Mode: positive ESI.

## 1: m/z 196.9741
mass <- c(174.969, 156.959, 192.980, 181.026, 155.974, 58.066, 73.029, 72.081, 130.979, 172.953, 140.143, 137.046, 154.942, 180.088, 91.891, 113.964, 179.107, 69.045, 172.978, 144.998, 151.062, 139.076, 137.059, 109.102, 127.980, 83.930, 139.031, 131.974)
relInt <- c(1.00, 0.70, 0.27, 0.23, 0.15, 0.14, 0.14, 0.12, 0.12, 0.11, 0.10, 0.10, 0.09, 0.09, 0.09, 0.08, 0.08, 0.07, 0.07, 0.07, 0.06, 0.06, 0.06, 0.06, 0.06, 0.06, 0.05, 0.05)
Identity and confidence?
Fragments with one fitting formula: 73.029 C3H5O2+. No formula scored well. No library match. Elutes at 0.4 min.

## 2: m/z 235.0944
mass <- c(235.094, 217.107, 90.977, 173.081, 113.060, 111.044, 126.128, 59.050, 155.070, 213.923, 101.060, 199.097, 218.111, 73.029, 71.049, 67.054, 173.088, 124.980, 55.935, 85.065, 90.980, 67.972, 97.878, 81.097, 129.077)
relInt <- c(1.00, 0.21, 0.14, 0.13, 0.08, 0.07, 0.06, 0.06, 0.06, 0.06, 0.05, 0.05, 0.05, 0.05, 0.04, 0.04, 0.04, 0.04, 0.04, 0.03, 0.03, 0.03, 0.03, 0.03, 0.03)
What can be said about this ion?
Composition C11H16NaO4+; not identified further. This ion alone may not settle the call. Elutes at 2.4 min.

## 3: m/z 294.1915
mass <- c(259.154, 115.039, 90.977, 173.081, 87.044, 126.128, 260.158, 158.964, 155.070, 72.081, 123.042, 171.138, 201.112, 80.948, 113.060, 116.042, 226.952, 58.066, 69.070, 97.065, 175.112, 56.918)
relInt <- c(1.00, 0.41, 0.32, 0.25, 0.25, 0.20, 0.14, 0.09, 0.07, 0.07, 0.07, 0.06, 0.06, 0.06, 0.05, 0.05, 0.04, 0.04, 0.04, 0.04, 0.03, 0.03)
label <- c("C13H23O5+ (H2O + NH3 lost)", "C5H7O3+", NA, NA, "C4H7O2+", "C8H16N+", NA, NA, "C8H11O3+", "C4H10N+", NA, "C10H19O2+", "C10H17O4+ (C3H11NO2 lost)", NA, "C6H9O2+", NA, NA, NA, NA, NA, NA, NA)
Annotation?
Tentative composition C13H28NO6+. Confidence 0.51. Elutes at 3.0 min.

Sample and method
Source: Mus musculus
Acquired on: Q Exactive
Study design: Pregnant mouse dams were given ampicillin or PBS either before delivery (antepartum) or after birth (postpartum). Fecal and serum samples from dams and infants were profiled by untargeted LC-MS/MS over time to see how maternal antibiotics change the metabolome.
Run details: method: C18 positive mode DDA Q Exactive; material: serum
Project: Maternal Infant Mouse Antibiotics
Keywords: antibiotics, milk
